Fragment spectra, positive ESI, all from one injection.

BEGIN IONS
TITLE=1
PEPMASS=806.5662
623.5023 999
747.4946 554 C41H73NaO8P+ (loss of C3H9N)
146.9821 531 C2H5NaO4P+
806.5688 328 C44H82NNaO8P+ precursor
601.5201 286 C39H69O4+
184.0738 53
465.2392 32
END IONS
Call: Probably PC 36:3, C44H82NO8P, as [M+Na]+. RT = 19.1 min

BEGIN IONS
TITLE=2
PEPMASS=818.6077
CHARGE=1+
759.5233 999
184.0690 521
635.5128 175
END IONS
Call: Tentative composition C48H85NO7P+. RT = 19.7 min

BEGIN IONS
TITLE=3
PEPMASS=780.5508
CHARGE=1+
146.9819 999 C2H5NaO4P+
597.4858 795
575.5046 517 C37H67O4+
721.4737 166
465.2323 74
780.5556 61 C42H80NNaO8P+ precursor
263.2323 31
95.0860 29
214.0005 29
215.8871 26
END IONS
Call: C42H80NNaO8P+; most likely C42H80NO8P as [M+Na]+. No structure assigned. Likely class: Glycerophospholipids. RT = 19.0 min

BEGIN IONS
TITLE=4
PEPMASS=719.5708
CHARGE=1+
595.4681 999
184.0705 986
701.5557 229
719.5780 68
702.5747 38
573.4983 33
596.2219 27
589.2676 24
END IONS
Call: Tentative composition C39H80N2O7P+. This scan alone may not settle the call. RT = 17.6 min

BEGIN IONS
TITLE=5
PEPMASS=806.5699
184.0606 999 C8H10NO4+
746.5977 481
747.5980 155
622.6452 84
745.7018 46
623.5932 25
621.6049 22
788.7393 22
END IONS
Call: C46H81NO8P+; most likely C46H80NO8P as [M+H]+. No structure assigned. Likely class: Glycerophospholipids. This scan alone may not settle the call. RT = 17.5 min

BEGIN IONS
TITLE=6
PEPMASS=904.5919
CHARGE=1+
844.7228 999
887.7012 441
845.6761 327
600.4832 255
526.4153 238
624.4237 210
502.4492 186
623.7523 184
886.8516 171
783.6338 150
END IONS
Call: Tentative composition C47H87NO13P+. RT = 17.2 min

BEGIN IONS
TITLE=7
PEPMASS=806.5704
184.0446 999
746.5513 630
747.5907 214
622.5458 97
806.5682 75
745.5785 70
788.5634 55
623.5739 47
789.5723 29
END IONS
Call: Tentative composition C46H81NO8P+. This scan alone may not settle the call. RT = 17.9 min

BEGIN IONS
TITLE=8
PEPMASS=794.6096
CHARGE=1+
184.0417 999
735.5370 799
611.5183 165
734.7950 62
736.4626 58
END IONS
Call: Tentative composition C46H85NO7P+. This scan alone may not settle the call. Much of the strong signal is not assigned to this ion. RT = 20.0 min

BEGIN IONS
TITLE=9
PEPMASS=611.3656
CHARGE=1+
499.2404 999 C32H36O3P+
555.3033 215 C36H44O3P+ (loss of C4H8)
443.1778 125 C28H28O3P+
283.2635 23
END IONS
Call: Tentative composition C40H52O3P+. Likely class: Benzene and substituted derivatives. RT = 16.6 min.
Candidates for C40H51O3P [M+H]+, with the chance of each: CC(C)(C)c1ccc(OP(Oc2ccc(-c3ccccc3)cc2)Oc2ccc(C(C)(C)C)cc2C(C)(C)C)c(C(C)(C)C)c1 (in silico) 0.10; something else 0.90

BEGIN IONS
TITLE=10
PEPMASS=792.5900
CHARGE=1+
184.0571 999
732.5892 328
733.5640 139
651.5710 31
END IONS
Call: Tentative composition C46H83NO7P+. This scan alone may not settle the call. RT = 19.5 min

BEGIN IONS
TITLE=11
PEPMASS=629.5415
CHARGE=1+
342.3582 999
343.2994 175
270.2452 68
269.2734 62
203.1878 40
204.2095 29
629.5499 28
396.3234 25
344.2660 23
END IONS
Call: Tentative composition C41H71O4+. The selected precursor is its M+2 isotope peak. RT = 17.2 min

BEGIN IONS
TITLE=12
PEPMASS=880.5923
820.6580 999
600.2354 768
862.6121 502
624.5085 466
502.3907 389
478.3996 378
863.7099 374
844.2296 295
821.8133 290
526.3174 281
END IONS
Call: Tentative composition C45H87NO13P+. This scan alone may not settle the call. RT = 17.4 min

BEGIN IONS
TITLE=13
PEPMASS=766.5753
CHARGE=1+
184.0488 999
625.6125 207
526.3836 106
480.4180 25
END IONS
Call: The ion is C44H81NO7P+. Likely class: Glycerophospholipids. This scan alone may not settle the call. RT = 19.6 min

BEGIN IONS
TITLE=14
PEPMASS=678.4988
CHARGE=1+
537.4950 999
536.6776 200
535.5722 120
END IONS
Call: Reads as inorganic or metal-containing ion. This scan alone may not settle the call. RT = 18.1 min

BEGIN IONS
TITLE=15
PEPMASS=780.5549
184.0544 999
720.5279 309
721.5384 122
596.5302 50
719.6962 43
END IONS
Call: Tentative composition C44H79NO8P+. This scan alone may not settle the call. Much of the strong signal is not assigned to this ion. RT = 17.0 min

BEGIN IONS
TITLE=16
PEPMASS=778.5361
595.4718 999
146.9823 590 C2H5NaO4P+
719.4647 573 C39H69NaO8P+ (loss of C3H9N)
778.5379 324 C42H78NNaO8P+ precursor
573.4895 275 C37H65O4+
596.4753 213
720.4690 135
574.4932 60
184.0740 46
463.2235 35
END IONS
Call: Tentative composition C42H78NNaO8P+. Likely class: Glycerophospholipids. RT = 17.6 min

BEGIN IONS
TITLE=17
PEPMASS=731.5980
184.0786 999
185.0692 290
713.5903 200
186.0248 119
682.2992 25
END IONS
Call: Tentative composition C41H82N2O6P+. The selected precursor is its M+2 isotope peak. RT = 18.6 min

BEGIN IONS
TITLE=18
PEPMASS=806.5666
623.5027 999
747.4950 562 C41H73NaO8P+ (loss of C3H9N)
146.9822 442 C2H5NaO4P+
806.5692 317 C44H82NNaO8P+ precursor
601.5204 240 C39H69O4+
624.5058 72
748.5015 48
184.0738 44
491.2545 30
END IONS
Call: Tentative composition C44H82NNaO8P+. Likely class: Glycerophospholipids. RT = 19.5 min

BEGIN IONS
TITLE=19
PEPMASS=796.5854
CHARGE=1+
184.0278 999 C8H9O3P+•
753.5133 919
655.5255 196 C35H76O8P+
736.5522 115
673.5801 84 C43H77O5+
737.5027 58
412.3143 37
505.2681 34
END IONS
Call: Tentative composition C45H83NO8P+. Likely class: Glycerophospholipids. RT = 19.8 min

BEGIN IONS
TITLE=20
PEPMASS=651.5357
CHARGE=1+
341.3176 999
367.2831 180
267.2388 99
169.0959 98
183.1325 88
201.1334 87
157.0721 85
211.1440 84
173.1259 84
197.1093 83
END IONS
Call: The ion is C43H71O4+. This scan alone may not settle the call. RT = 16.7 min

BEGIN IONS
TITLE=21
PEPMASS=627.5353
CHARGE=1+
341.3057 999 C21H41O3+
627.5355 416 C41H71O4+ precursor
95.0854 326 C7H11+
119.0856 261 C9H11+
203.1798 228 C15H23+
109.1012 190 C8H13+
133.1013 190 C10H13+
91.0541 186 C7H7+
105.0699 180 C8H9+
93.0698 124 C7H9+
END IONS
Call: Tentative composition C41H71O4+. RT = 17.2 min

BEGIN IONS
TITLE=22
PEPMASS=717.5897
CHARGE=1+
576.5023 999
184.0281 583 C8H9O3P+•
575.6691 250
592.5604 165
593.5323 113
699.5731 74
END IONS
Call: Tentatively the lipid SM 35:1;O2 (C40H81N2O6P, [M+H]+). This scan alone may not settle the call. RT = 19.4 min

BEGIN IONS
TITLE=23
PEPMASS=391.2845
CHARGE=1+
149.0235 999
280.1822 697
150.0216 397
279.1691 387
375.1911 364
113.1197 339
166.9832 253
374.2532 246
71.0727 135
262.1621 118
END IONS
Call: Tentative composition C24H39O4+. Much of the strong signal is not assigned to this ion. RT = 16.6 min

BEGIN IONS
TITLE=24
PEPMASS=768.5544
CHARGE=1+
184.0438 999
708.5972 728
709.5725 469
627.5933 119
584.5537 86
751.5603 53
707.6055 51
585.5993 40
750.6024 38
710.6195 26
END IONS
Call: Tentative composition C43H79NO8P+. RT = 17.8 min

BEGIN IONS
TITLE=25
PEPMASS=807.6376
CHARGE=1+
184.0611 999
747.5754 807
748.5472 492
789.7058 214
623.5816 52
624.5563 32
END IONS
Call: Tentative composition C47H88N2O6P+. This scan alone may not settle the call. RT = 19.9 min

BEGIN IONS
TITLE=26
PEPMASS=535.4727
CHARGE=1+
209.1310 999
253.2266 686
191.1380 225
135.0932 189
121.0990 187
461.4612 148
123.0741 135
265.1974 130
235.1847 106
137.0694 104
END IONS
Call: The ion is C34H63O4+. This scan alone may not settle the call. RT = 18.0 min

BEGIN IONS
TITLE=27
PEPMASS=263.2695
132.1385 999 C7H18NO+
104.9924 87
245.1540 32
245.1176 28
146.1542 26
END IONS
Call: Tentative composition C14H35N2O2+. RT = 17.0 min

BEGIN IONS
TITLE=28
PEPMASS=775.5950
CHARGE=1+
146.9821 999
592.5305 675 C37H70NO4+
570.5488 476
716.5234 192 C39H75NO8P+ (loss of C3H9N)
593.5341 187
571.5525 132
775.5972 68 C42H84N2O8P+ precursor
717.5279 60
474.2982 59 C24H45NO6P+
184.0739 38
END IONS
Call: Tentative composition C42H84N2O8P+. Likely class: Glycerophospholipids. This scan alone may not settle the call. RT = 19.3 min

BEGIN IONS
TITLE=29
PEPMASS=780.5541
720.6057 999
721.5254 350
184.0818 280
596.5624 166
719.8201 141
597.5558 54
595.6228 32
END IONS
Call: Tentative composition C44H79NO8P+. Much of the strong signal is not assigned to this ion. RT = 17.6 min

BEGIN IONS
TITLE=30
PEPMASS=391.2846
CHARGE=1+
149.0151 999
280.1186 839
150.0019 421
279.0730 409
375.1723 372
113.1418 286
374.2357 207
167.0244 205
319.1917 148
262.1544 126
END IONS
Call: The ion is C24H39O4+. This scan alone may not settle the call. Much of the strong signal is not assigned to this ion. RT = 17.8 min

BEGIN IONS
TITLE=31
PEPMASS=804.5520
621.4869 999
146.9822 626 C2H5NaO4P+
745.4802 399 C41H71NaO8P+ (loss of C3H9N)
622.4905 284
599.5055 276 C39H67O4+
804.5530 191 C44H80NNaO8P+ precursor
746.4846 119
184.0739 110
600.5093 78
465.2391 51
END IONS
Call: C44H80NNaO8P+; most likely C44H80NO8P as [M+Na]+. No structure assigned. Likely class: Glycerophospholipids. RT = 17.6 min

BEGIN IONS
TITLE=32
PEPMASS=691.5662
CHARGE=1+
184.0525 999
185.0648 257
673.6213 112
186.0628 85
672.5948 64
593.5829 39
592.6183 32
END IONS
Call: Reads as inorganic or metal-containing ion. This scan alone may not settle the call. RT = 17.1 min

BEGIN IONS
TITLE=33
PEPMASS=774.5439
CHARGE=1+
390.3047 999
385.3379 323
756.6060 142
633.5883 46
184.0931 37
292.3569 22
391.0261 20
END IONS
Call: Tentative composition C45H77NO7P+. This scan alone may not settle the call. RT = 19.8 min

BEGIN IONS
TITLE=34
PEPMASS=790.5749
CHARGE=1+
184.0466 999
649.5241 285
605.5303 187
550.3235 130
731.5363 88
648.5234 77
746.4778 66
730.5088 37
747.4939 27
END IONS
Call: Tentative composition C46H81NO7P+. This scan alone may not settle the call. RT = 19.3 min

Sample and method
Species: Homo sapiens
MS platform: LTQ Velos ETD
Sample metadata: method: LC-MS/MS lipidomics positive mode; material: blood plasma; clinical group: reference population, no known metabolic disease
Project: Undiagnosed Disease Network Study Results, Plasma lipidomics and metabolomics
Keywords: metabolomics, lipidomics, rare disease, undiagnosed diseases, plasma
